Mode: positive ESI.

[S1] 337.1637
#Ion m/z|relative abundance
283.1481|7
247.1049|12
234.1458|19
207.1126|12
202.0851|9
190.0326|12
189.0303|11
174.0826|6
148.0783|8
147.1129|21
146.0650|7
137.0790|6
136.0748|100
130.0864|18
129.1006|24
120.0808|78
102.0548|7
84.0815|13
Small ions: 130.0864 C6H12NO2+, 102.0548 C4H8NO2+. Retention 123 s.

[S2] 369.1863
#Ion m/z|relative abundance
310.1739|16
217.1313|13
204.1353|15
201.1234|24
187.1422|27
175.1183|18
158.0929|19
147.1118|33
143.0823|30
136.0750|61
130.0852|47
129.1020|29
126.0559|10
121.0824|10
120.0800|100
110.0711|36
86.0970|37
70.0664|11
Small ions: 110.0711 C5H8N3+, 86.0970 C5H12N+. Commonly read as 110.0711 (histidine immonium), 86.0970 (leucine or isoleucine immonium), though other structures fit. Retention 166 s.

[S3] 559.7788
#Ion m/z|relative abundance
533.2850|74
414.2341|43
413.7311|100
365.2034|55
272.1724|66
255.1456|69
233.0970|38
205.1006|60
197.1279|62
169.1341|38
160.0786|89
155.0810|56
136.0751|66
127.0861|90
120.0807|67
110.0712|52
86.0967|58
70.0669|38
Small ions: 169.1341 C9H17N2O+, 110.0712 C5H8N3+, 86.0967 C5H12N+. Commonly read as 110.0712 (histidine immonium), 86.0967 (leucine or isoleucine immonium), though other structures fit. Retention 194 s.

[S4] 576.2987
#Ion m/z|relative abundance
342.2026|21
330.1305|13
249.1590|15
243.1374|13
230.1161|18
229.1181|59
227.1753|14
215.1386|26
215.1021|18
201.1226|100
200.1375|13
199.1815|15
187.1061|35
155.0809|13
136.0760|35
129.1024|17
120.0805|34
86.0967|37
Small ions: 136.0760 C8H10NO+, 86.0967 C5H12N+. Commonly read as 136.0760 (tyrosine immonium), 86.0967 (leucine or isoleucine immonium), though other structures fit. Retention 205 s.

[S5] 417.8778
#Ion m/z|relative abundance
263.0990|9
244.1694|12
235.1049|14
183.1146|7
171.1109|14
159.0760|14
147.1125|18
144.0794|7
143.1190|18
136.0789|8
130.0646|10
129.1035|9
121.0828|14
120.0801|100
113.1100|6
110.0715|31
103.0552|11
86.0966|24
Small ions: 159.0760 C6H11N2O3+, 130.0646 C9H8N+, 86.0966 C5H12N+. Commonly read as 86.0966 (leucine or isoleucine immonium), though other structures fit. Retention 220 s.

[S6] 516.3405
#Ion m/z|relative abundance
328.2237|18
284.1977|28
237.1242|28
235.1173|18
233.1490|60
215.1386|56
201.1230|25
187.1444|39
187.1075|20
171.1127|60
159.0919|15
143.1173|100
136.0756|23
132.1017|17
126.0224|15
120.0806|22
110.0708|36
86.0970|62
Likely formula C24H45N5O7 ([M+H]+, ion C24H46N5O7+). This scan alone may not settle the call. (p = 0.83). Retention 229 s.

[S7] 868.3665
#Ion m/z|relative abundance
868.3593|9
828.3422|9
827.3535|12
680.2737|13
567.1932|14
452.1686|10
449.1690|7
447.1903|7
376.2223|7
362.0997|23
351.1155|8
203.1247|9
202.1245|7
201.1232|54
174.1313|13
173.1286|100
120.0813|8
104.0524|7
Small ions: 173.1286 C8H17N2O2+. Retention 284 s.

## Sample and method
Species: Mus musculus
Acquired on: impact
Study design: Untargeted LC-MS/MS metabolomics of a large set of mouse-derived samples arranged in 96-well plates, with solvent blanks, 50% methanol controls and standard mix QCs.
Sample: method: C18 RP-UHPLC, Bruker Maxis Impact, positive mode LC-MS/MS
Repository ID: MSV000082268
